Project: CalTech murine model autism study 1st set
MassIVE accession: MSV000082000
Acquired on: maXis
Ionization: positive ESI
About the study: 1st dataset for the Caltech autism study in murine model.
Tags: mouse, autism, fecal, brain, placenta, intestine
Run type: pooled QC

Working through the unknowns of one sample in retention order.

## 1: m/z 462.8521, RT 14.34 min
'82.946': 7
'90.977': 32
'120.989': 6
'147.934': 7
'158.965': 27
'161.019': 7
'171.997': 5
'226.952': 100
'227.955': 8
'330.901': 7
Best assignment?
Reads as inorganic or metal-containing ion. This scan alone may not settle the call. Estimated probability 0.78.

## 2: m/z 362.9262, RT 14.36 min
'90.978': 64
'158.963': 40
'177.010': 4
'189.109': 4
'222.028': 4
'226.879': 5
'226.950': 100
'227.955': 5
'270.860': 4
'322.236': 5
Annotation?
Reads as inorganic or metal-containing ion. Estimated probability 0.80.

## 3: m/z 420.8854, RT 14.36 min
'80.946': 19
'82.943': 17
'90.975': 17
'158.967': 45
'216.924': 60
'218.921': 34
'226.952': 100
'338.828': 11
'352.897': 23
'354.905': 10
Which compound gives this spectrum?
Reads as inorganic or metal-containing ion. This scan alone may not settle the call. Estimated probability 0.74.

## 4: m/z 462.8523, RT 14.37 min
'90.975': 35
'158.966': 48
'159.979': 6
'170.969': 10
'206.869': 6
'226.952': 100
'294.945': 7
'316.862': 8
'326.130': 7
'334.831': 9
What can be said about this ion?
Reads as inorganic or metal-containing ion. Estimated probability 0.80.

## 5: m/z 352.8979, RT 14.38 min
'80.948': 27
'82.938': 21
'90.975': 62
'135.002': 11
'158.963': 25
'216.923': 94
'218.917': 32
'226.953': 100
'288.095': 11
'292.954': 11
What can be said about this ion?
Reads as inorganic or metal-containing ion. Estimated probability 0.80.

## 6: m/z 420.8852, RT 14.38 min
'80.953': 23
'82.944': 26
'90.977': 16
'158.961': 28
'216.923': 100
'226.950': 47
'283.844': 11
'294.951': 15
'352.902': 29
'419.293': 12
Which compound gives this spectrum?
Reads as inorganic or metal-containing ion. This scan alone may not settle the call. Estimated probability 0.74.

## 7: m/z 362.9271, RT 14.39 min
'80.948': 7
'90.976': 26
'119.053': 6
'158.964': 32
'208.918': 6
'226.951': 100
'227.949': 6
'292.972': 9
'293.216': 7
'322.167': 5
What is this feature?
Reads as inorganic or metal-containing ion. This scan alone may not settle the call. Estimated probability 0.78.

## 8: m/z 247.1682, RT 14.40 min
'124.053': 6
'124.087': 100 "C6H10N3+ (C6H9N3 lost)"
'135.971': 5
'163.095': 5
'188.125': 7
'189.108': 11
'204.112': 5
'222.987': 7
'240.876': 7
'247.168': 29 "C12H19N6+ precursor"
Best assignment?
Tentative composition C12H19N6+. This scan alone may not settle the call. Estimated probability 0.79.

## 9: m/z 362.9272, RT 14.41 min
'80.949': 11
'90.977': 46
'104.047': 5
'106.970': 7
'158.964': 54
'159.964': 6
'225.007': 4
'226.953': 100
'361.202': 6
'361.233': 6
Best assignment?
Reads as inorganic or metal-containing ion. Estimated probability 0.80.

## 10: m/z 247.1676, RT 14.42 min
'80.950': 18
'121.099': 12
'124.087': 100 "C6H10N3+ (C6H9N3 lost)"
'165.115': 13
'173.018': 9
'176.050': 9
'178.018': 13
'188.992': 12
'206.141': 9
'207.140': 8
What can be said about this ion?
Tentative composition C12H19N6+. This scan alone may not settle the call. Estimated probability 0.87.

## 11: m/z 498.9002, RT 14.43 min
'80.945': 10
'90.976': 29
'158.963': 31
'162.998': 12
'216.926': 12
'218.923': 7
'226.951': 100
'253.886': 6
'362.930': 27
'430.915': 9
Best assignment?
Reads as inorganic or metal-containing ion. This scan alone may not settle the call. Estimated probability 0.76.

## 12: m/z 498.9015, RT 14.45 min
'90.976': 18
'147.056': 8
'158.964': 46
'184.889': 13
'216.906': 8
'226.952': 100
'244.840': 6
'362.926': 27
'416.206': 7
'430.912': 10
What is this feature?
Reads as inorganic or metal-containing ion. Estimated probability 0.80.

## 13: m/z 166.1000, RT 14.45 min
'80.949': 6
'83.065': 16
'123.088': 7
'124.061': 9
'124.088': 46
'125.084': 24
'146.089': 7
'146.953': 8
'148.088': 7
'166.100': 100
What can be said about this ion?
Neutral losses: H2O to 148.088. No confident formula. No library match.

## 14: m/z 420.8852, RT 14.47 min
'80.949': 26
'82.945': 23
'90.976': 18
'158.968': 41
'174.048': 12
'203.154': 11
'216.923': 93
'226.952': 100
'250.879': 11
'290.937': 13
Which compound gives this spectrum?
Reads as inorganic or metal-containing ion. This scan alone may not settle the call. Estimated probability 0.61.

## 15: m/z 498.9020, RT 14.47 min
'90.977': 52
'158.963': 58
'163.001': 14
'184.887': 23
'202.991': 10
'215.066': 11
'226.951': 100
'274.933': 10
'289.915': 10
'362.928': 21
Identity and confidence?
Reads as inorganic or metal-containing ion. This scan alone may not settle the call. Estimated probability 0.78.

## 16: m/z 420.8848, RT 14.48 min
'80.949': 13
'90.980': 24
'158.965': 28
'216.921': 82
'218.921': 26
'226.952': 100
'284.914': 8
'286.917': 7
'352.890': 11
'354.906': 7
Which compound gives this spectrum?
Reads as inorganic or metal-containing ion. Estimated probability 0.80.

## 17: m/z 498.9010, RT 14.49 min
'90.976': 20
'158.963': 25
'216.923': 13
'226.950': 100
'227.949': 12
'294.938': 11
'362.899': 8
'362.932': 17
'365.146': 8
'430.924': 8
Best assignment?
Reads as inorganic or metal-containing ion. This scan alone may not settle the call. Estimated probability 0.74.

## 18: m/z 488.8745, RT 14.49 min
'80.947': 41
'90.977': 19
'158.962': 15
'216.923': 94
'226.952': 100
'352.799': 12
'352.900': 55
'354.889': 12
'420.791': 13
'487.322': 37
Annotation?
Candidate ion formulas, none certain: C10H11BrNaO12S2+ 0.68. The first would be C10H11BrO12S2 as [M+Na]+. Assuming C10H11BrNaO12S2+: assigned ions: 352.900 C6H10BrO8S2+, 216.923 C4H2NaO5S2+, 80.947 HOS2+. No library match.

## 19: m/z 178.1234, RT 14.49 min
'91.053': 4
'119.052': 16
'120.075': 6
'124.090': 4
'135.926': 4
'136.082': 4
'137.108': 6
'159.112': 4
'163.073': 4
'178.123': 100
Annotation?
Ion formula C11H16NO+; adduct and structure open. This scan alone may not settle the call.

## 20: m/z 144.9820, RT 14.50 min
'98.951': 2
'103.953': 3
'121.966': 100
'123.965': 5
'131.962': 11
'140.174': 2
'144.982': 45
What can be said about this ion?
Reads as inorganic or metal-containing ion. Estimated probability 0.80.

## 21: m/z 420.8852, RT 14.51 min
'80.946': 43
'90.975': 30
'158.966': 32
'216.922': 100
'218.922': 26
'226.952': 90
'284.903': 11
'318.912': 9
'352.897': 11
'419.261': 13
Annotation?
Reads as inorganic or metal-containing ion. Estimated probability 0.80.

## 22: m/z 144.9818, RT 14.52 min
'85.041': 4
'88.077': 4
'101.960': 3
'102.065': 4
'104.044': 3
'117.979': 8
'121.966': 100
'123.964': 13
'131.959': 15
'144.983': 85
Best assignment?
Reads as inorganic or metal-containing ion. Estimated probability 0.80.

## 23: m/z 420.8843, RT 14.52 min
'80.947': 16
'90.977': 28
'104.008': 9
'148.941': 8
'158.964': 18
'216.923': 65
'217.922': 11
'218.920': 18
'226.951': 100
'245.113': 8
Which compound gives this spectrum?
Reads as inorganic or metal-containing ion. This scan alone may not settle the call. Estimated probability 0.78.

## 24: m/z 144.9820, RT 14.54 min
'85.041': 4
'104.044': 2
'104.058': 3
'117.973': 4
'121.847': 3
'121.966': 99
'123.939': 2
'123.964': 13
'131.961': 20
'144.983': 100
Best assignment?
Reads as inorganic or metal-containing ion. Estimated probability 0.80.

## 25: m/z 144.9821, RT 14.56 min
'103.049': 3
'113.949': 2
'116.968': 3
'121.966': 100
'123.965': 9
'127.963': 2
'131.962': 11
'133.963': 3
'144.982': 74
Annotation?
Reads as inorganic or metal-containing ion. Estimated probability 0.80.

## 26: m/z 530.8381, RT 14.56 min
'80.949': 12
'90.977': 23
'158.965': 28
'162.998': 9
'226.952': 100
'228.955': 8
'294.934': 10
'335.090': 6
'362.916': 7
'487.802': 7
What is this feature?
Reads as inorganic or metal-containing ion. This scan alone may not settle the call. Estimated probability 0.78.

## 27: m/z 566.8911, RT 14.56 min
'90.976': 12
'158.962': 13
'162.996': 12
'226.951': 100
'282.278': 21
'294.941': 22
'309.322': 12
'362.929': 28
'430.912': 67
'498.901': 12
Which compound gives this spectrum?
Reads as inorganic or metal-containing ion. This scan alone may not settle the call. Estimated probability 0.78.

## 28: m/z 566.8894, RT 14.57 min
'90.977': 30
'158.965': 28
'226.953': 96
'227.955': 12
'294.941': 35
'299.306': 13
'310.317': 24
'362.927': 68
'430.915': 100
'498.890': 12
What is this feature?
Reads as inorganic or metal-containing ion. Estimated probability 0.80.

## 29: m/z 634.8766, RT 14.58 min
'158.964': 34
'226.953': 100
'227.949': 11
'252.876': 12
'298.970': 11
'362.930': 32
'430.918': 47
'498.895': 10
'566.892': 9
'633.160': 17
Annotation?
Reads as inorganic or metal-containing ion. This scan alone may not settle the call. Estimated probability 0.78.

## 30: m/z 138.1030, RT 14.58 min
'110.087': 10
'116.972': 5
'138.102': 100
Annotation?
Tentative composition C7H12N3+. This scan alone may not settle the call.

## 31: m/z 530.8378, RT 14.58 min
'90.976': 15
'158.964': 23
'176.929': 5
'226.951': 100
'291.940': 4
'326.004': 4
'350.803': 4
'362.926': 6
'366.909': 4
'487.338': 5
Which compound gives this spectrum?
Reads as inorganic or metal-containing ion. Estimated probability 0.80.

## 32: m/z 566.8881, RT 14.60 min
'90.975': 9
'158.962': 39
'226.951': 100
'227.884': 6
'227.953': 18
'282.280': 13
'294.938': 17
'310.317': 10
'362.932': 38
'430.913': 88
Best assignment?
Reads as inorganic or metal-containing ion. Estimated probability 0.80.

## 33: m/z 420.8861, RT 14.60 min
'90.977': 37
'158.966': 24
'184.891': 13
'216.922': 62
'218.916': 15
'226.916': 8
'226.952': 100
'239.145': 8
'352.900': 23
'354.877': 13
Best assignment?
Reads as inorganic or metal-containing ion. This scan alone may not settle the call. Estimated probability 0.63.

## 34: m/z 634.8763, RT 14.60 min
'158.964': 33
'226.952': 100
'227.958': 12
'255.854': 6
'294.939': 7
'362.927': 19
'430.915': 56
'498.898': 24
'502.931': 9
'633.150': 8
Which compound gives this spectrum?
Reads as inorganic or metal-containing ion. Estimated probability 0.80.
